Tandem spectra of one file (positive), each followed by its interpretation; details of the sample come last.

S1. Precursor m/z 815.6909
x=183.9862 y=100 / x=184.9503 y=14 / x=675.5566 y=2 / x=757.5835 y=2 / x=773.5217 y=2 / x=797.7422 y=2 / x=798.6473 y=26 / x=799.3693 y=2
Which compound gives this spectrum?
Best ion formula, uncertain: C47H96N2O6P+. tR 79.3 min.

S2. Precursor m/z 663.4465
x=383.1380 y=12 (C22H24O4P+) / x=439.1995 y=51 (C26H32O4P+) / x=495.2622 y=100 (C30H40O4P+) / x=551.3242 y=13 (C34H48O4P+)
Which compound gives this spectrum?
[M+H]+ of C42H63O4P; probably Tris(2,4-di-tert-butylphenyl)phosphate, CC(C)(C)c1ccc(OP(=O)(Oc2ccc(C(C)(C)C)cc2C(C)(C)C)Oc2ccc(C(C)(C)C)cc2C(C)(C)C)c(C(C)(C)C)c1 or a near isomer. Likely class: Organic phosphoric acids and derivatives. tR 79.3 min.
Ranked candidates for C42H63O4P [M+H]+: Tris(2,4-di-tert-butylphenyl)phosphate, CC(C)(C)c1ccc(OP(=O)(Oc2ccc(C(C)(C)C)cc2C(C)(C)C)Oc2ccc(C(C)(C)C)cc2C(C)(C)C)c(C(C)(C)C)c1: 0.43 | tris(3,5-ditert-butylphenyl) phosphate, CC(C)(C)c1cc(OP(=O)(Oc2cc(C(C)(C)C)cc(C(C)(C)C)c2)Oc2cc(C(C)(C)C)cc(C(C)(C)C)c2)cc(C(C)(C)C)c1: 0.03 | none of these: 0.54

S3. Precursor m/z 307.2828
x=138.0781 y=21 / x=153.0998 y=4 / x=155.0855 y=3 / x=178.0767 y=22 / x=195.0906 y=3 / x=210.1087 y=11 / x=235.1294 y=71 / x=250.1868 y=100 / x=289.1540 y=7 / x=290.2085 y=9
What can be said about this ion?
Composition C18H35N4+; not identified further. A better scan would help confirm this. Some main peaks are unassigned, so the spectrum may be mixed. tR 81.2 min.

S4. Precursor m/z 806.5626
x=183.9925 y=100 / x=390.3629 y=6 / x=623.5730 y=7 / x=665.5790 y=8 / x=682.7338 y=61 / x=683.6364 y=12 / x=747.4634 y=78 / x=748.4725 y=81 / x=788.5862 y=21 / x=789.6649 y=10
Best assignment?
Best ion formula, uncertain: C46H81NO8P+. Some main peaks are unassigned, so the spectrum may be mixed. tR 80.0 min.

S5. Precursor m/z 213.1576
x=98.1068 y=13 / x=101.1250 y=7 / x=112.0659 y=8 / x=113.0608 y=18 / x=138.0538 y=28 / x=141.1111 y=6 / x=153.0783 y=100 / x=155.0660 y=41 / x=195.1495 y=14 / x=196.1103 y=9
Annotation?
Composition C11H21N2O2+; not identified further. A better scan would help confirm this. tR 80.7 min.

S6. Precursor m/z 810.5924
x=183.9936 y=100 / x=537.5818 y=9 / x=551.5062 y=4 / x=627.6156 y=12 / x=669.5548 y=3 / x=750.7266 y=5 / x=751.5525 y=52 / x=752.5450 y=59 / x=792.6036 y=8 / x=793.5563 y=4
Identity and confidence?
Best ion formula, uncertain: C46H85NO8P+. A better scan would help confirm this. tR 78.3 min.

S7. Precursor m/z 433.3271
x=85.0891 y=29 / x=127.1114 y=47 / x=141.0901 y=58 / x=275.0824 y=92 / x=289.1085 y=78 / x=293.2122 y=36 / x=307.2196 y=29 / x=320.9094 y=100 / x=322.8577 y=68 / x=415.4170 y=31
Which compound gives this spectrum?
Best ion formula, uncertain: C27H45O4+. Some main peaks are unassigned, so the spectrum may be mixed. tR 79.4 min.

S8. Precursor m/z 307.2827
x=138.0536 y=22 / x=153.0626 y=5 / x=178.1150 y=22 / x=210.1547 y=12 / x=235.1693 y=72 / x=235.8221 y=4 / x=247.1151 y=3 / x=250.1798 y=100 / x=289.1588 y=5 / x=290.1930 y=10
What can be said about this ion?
Composition C18H35N4+; not identified further. A better scan would help confirm this. Some main peaks are unassigned, so the spectrum may be mixed. tR 79.0 min.

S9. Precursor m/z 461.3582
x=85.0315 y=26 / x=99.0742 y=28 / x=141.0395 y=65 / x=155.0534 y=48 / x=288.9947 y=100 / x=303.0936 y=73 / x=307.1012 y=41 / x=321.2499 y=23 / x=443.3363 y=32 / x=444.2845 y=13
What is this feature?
Best ion formula, uncertain: C29H49O4+. A better scan would help confirm this. Some main peaks are unassigned, so the spectrum may be mixed. tR 79.0 min.

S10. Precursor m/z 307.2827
x=98.0958 y=42 (C6H12N+) / x=138.1268 y=100 (C9H16N+) / x=153.1375 y=38 (C9H17N2+) / x=178.1577 y=88 (C12H20N+) / x=179.1530 y=7 (C11H19N2+) / x=193.1684 y=15 (C12H21N2+) / x=195.1841 y=5 (C12H23N2+) / x=235.2149 y=13 (C15H27N2+ (C3H8N2 lost)) / x=250.2260 y=50 (C15H28N3+ (C3H7N lost)) / x=290.2572 y=10 (C18H32N3+ (NH3 lost))
What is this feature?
Tentatively CCC1CC(=NN=C2CC(C)(C)NC(C)(C)C2)CC(C)(C)N1 or a related isomer (C18H34N4, [M+H]+). tR 80.1 min.
Ranked candidates for C18H34N4 [M+H]+: CC1(C)CC(=NN=C2CC(C)(C)NC(C)(C)C2)CC(C)(C)N1: 0.22 | CCC1CC(=NN=C2CC(C)(C)NC(C)(C)C2)CC(C)(C)N1: 0.09 | none of these: 0.69

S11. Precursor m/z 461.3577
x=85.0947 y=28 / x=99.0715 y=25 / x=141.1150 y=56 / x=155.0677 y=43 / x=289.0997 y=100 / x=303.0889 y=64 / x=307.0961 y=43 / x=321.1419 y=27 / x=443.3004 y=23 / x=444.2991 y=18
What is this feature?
Best ion formula, uncertain: C29H49O4+. A better scan would help confirm this. Some main peaks are unassigned, so the spectrum may be mixed. tR 80.1 min.

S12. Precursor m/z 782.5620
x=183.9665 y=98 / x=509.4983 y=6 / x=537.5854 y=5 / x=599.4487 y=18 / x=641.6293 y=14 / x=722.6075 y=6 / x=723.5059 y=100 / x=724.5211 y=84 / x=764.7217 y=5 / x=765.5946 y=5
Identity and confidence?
Best ion formula, uncertain: C44H81NO8P+. A better scan would help confirm this. Some main peaks are unassigned, so the spectrum may be mixed. tR 79.5 min.

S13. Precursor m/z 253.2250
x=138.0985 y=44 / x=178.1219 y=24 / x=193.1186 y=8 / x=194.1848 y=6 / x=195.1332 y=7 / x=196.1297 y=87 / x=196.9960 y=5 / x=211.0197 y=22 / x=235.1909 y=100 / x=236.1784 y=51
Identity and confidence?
Composition C15H29N2O+; not identified further. A better scan would help confirm this. Some main peaks are unassigned, so the spectrum may be mixed. tR 78.1 min.

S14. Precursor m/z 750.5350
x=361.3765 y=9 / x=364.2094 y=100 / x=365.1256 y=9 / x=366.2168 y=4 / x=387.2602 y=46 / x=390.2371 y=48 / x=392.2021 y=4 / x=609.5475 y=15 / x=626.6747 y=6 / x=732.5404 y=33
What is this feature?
Best ion formula, uncertain: C43H77NO7P+. A better scan would help confirm this. tR 78.6 min.

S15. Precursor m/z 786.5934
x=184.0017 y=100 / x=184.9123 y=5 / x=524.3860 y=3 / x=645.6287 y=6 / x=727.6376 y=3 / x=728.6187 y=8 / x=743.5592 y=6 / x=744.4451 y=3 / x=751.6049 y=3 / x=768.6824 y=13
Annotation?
Best ion formula, uncertain: C44H85NO8P+. tR 78.3 min.

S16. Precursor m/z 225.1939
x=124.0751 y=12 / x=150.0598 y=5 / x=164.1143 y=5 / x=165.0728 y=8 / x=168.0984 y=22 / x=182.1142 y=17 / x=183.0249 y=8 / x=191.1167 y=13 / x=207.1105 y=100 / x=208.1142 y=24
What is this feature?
Composition C13H25N2O+; not identified further. A better scan would help confirm this. Some main peaks are unassigned, so the spectrum may be mixed. tR 79.4 min.

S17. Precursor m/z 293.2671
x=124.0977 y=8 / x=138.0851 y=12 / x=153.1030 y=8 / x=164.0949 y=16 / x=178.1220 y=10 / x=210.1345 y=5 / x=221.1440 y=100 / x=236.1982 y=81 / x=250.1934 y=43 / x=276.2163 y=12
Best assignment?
Composition C17H33N4+; not identified further. A better scan would help confirm this. Some main peaks are unassigned, so the spectrum may be mixed. tR 78.7 min.

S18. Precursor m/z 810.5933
x=183.9701 y=100 / x=184.9093 y=5 / x=537.4116 y=10 / x=627.5889 y=10 (C39H79O5+) / x=669.6553 y=7 / x=750.4763 y=8 / x=751.5610 y=81 (C44H80O7P+ (C2H5NO lost)) / x=752.5330 y=82 (C43H77O8P+•) / x=792.7034 y=7 / x=793.6194 y=6
Best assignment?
Best ion formula, uncertain: C46H85NO8P+. A better scan would help confirm this. tR 79.4 min.

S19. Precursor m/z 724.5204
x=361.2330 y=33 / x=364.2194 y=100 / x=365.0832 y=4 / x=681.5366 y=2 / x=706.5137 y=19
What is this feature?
Composition C41H75NO7P+; not identified further. A better scan would help confirm this. tR 80.7 min.

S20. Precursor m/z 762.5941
x=184.0125 y=100 / x=184.9295 y=15 / x=186.0757 y=4 (C8H12NO4+) / x=378.3403 y=3 / x=607.4946 y=7 / x=621.5425 y=8 (C39H73O5+) / x=663.4512 y=68 / x=704.5490 y=6 / x=744.5348 y=6 / x=745.5981 y=5
What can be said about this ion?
Best ion formula, uncertain: C42H85NO8P+. Likely class: Glycerophospholipids. tR 78.3 min.

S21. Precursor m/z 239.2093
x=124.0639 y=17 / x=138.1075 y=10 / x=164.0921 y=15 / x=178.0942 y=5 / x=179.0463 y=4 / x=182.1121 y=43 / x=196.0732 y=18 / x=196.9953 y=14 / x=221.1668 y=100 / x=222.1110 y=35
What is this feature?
Composition C14H27N2O+; not identified further. A better scan would help confirm this. Some main peaks are unassigned, so the spectrum may be mixed. tR 78.4 min.

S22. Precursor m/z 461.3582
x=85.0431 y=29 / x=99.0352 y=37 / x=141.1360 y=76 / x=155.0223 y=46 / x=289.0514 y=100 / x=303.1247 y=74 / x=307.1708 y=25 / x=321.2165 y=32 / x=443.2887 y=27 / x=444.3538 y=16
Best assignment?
Best ion formula, uncertain: C29H49O4+. A better scan would help confirm this. Some main peaks are unassigned, so the spectrum may be mixed. tR 81.2 min.

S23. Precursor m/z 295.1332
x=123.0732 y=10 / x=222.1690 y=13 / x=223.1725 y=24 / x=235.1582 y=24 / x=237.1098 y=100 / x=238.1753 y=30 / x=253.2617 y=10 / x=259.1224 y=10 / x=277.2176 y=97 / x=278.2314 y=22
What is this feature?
Reads as siloxane background ion. A better scan would help confirm this. tR 79.5 min.

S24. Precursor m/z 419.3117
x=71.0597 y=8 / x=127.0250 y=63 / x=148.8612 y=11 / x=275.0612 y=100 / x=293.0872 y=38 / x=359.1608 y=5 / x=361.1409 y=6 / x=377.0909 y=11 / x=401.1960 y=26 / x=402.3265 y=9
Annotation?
Best ion formula, uncertain: C26H43O4+. A better scan would help confirm this. Some main peaks are unassigned, so the spectrum may be mixed. tR 80.2 min.

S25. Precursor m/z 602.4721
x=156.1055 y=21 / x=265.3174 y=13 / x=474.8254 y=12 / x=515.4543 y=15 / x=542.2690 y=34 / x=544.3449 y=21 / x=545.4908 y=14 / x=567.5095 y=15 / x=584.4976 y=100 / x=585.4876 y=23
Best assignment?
Best ion formula, uncertain: C37H64NO5+. A better scan would help confirm this. tR 80.8 min.

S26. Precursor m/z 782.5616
x=184.0267 y=84 (C8H9O3P+•) / x=393.3865 y=3 / x=509.4887 y=3 / x=523.4755 y=3 / x=537.6448 y=4 / x=599.5864 y=17 / x=641.5963 y=17 / x=723.4967 y=100 / x=724.5570 y=27 (C42H79NO6P+ (C2H2O2 lost)) / x=764.6849 y=7
Best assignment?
Best ion formula, uncertain: C44H81NO8P+. A better scan would help confirm this. tR 80.6 min.

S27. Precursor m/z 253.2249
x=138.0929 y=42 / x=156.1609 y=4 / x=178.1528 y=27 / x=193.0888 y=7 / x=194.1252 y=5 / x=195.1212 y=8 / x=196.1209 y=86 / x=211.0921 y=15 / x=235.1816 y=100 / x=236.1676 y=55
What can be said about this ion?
Composition C15H29N2O+; not identified further. A better scan would help confirm this. Some main peaks are unassigned, so the spectrum may be mixed. tR 79.2 min.

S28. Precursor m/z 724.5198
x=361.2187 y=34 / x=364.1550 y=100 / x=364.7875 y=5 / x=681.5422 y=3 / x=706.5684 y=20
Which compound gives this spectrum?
Tentatively the lipid PE 36:3 (C41H76NO8P, [M+H-H2O]+). tR 79.7 min.

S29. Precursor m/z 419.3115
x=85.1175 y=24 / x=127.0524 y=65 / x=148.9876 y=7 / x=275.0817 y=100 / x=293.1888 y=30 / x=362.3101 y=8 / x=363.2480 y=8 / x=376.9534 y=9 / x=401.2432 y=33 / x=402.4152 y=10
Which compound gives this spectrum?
Composition C26H43O4+; not identified further. A better scan would help confirm this. Some main peaks are unassigned, so the spectrum may be mixed. tR 79.1 min.

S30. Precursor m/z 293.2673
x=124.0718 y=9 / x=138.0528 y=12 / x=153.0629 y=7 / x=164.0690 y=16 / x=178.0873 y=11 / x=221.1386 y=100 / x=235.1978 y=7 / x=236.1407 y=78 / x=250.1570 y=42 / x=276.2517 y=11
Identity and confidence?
Composition C17H33N4+; not identified further. A better scan would help confirm this. Some main peaks are unassigned, so the spectrum may be mixed. tR 79.8 min.

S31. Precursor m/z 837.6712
x=124.9988 y=4 / x=146.9806 y=36 (C2H5NaO4P+) / x=184.0719 y=62 / x=185.0754 y=6 / x=392.3864 y=3 / x=614.6169 y=8 / x=632.6278 y=2 / x=654.6104 y=100 (C42H81NNaO2+) / x=778.6027 y=7 (C44H86NNaO6P+ (C3H9N lost))
Which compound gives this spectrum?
Probably SM 42:1;O2, C47H95N2O6P, as [M+Na]+. tR 79.9 min.

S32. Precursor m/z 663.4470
x=439.2000 y=14 (C26H32O4P+) / x=495.2626 y=100 (C30H40O4P+) / x=551.3243 y=66 (C34H48O4P+) / x=607.3863 y=16 (C38H56O4P+ (C4H8 lost))
What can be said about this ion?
[M+H]+ of C42H63O4P; probably Tris(2,4-di-tert-butylphenyl)phosphate, CC(C)(C)c1ccc(OP(=O)(Oc2ccc(C(C)(C)C)cc2C(C)(C)C)Oc2ccc(C(C)(C)C)cc2C(C)(C)C)c(C(C)(C)C)c1 or a near isomer. Likely class: Organic phosphoric acids and derivatives. tR 78.2 min.
Ranked candidates for C42H63O4P [M+H]+: Tris(2,4-di-tert-butylphenyl)phosphate, CC(C)(C)c1ccc(OP(=O)(Oc2ccc(C(C)(C)C)cc2C(C)(C)C)Oc2ccc(C(C)(C)C)cc2C(C)(C)C)c(C(C)(C)C)c1: 0.40 | tris(3,5-ditert-butylphenyl) phosphate, CC(C)(C)c1cc(OP(=O)(Oc2cc(C(C)(C)C)cc(C(C)(C)C)c2)Oc2cc(C(C)(C)C)cc(C(C)(C)C)c2)cc(C(C)(C)C)c1: 0.04 | none of these: 0.56

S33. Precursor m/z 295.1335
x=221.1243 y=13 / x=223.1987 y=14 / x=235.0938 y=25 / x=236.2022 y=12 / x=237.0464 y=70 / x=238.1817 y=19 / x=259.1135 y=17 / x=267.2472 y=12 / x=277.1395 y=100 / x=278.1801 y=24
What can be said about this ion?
Reads as siloxane background ion. A better scan would help confirm this. tR 80.6 min.

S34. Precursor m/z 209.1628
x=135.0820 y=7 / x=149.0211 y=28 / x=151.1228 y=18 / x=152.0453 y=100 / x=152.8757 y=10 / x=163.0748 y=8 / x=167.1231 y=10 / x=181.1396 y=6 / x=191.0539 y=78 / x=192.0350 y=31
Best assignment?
Composition C12H21N2O+; not identified further. A better scan would help confirm this. Some main peaks are unassigned, so the spectrum may be mixed. tR 78.5 min.

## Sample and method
Organism: Mus musculus
Preparation in this study: Modified Folch chloroform-methanol-water extraction; lipid layer in methanol; nanoUPLC HSS T3 column, 90 min gradient; Velos Orbitrap, HCD and CID, positive mode.
Strain: C57BL/6J
Method: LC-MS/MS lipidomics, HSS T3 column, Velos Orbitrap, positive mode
Material: lung
Project: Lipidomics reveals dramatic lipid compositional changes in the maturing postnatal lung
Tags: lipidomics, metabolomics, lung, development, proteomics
